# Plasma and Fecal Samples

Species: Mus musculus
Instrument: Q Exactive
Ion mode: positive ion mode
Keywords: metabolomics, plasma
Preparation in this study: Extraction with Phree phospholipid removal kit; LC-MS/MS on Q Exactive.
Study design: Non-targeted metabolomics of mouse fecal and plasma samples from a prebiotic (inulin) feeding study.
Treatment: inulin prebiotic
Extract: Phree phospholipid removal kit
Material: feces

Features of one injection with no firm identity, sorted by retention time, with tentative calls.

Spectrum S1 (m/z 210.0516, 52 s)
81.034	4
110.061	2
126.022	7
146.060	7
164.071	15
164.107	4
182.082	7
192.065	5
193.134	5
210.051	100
By mass alone: 110.061 C6H8NO+, 81.034 C5H5O+.

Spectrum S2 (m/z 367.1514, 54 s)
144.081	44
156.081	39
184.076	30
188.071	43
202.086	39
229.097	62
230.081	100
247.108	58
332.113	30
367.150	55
By mass alone: 156.081 C11H10N+, 144.081 C10H10N+. Ranked ion formulas (unconfirmed): C17H23N2O7+ (97% of fragment height).

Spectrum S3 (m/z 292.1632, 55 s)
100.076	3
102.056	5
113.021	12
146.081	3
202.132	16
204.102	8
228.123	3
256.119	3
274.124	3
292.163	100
Best ion formula, uncertain: C13H23N3NaO3+. This ion alone may not settle the call. (p = 0.84).
Peak formulas, by exact mass: 292.163: precursor; 204.102: C12H14NO2+ loss of CH9N2NaO; 202.132: C10H17N3Na+ loss of C3H6O3; 146.081: C6H12NO3+ loss of C7H11N2Na; 113.021: C3H6NaO3+ loss of C10H17N3; 102.056: C4H8NO2+ loss of C9H15N2NaO; 100.076: C5H10NO+ loss of C8H13N2NaO2

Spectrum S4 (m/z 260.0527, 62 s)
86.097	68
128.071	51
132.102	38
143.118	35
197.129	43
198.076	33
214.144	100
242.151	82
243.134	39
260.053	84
Not annotated.

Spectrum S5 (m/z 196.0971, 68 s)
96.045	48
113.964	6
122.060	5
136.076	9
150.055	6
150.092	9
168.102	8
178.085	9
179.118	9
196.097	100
Likely formula C10H13NO3 ([M+H]+, ion C10H14NO3+). (p = 0.80).
Peak formulas, by exact mass: 196.097: precursor; 168.102: C9H14NO2+ loss of CO; 150.092: C9H12NO+ loss of CH2O2; 150.055: C8H8NO2+ loss of C2H6O; 136.076: C8H10NO+ loss of C2H4O2; 122.060: C7H8NO+ loss of C3H6O2; 96.045: C5H6NO+ loss of C5H8O2

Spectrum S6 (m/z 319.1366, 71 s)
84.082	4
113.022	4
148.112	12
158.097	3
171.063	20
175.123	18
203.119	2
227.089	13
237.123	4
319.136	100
By mass alone: 84.082 C5H10N+. Possible markers: 84.082 (lysine or pipecolate immonium).

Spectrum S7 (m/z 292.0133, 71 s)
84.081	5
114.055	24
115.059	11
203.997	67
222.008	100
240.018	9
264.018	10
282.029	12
Likely metal adduct ion. (p = 0.63)

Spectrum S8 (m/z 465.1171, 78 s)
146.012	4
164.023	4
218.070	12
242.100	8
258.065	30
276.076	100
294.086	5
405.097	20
Neutral losses: C2H4O2 to 405.097. Ranked ion formulas (unconfirmed): C20H22ClN4O7+ (100% of fragment height).

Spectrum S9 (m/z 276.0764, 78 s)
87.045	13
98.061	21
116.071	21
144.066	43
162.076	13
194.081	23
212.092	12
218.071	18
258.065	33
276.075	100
By mass alone: 144.066 C6H10NO3+, 116.071 C5H10NO2+, 98.061 C5H8NO+, 87.045 C4H7O2+.

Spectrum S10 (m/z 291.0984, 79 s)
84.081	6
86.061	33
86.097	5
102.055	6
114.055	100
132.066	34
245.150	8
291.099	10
Best ion formula, uncertain: C14H15N2O5+. The call may need more than this one scan. (p = 0.52).
Peak formulas, by exact mass: 291.099: precursor; 132.066: C5H10NO3+ loss of C9H5NO2; 114.055: C5H8NO2+ loss of C9H7NO3; 102.055: C4H8NO2+ loss of C10H7NO3; 86.061: C4H8NO+; 84.081: C5H10N+

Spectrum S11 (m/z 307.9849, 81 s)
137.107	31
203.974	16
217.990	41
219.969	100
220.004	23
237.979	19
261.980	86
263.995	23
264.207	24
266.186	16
Neutral losses: CO2 to 263.995, CH2O2 to 261.980.

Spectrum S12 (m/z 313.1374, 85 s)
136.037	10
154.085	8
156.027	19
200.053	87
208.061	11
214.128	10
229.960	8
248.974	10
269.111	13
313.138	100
Likely formula C12H22N2O6 ([M+Na]+, ion C12H22N2NaO6+). A better scan would help confirm this. (p = 0.86).
Peak formulas, by exact mass: 313.138: precursor; 269.111: C10H18N2NaO5+ loss of C2H4O; 208.061: C10H10NO4+ loss of C2H12NNaO2; 200.053: C6H11NNaO5+ loss of C6H11NO; 156.027: C4H7NNaO4+ loss of C8H15NO2; 154.085: C6H13NNaO2+ loss of C6H9NO4; 136.037: C5H7NNaO2+ loss of C7H15NO4

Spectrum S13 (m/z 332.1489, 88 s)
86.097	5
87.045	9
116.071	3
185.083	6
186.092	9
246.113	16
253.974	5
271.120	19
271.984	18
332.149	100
Best ion formula, uncertain: C18H22NO5+. (p = 0.72).
Peak formulas, by exact mass: 332.149: precursor; 271.120: C16H17NO3+•; 246.113: C14H16NO3+ loss of C4H6O2; 186.092: C12H12NO+ loss of C6H10O4; 185.083: C12H11NO+•; 116.071: C5H10NO2+; 87.045: C4H7O2+; 86.097: C5H12N+

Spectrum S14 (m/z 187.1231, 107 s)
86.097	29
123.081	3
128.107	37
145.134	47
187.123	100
Best ion formula, uncertain: C12H15N2+. Possibly formed in the source.

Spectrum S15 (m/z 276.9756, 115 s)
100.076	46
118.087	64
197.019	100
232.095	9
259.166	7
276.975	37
Neutral losses: SO3 to 197.019.
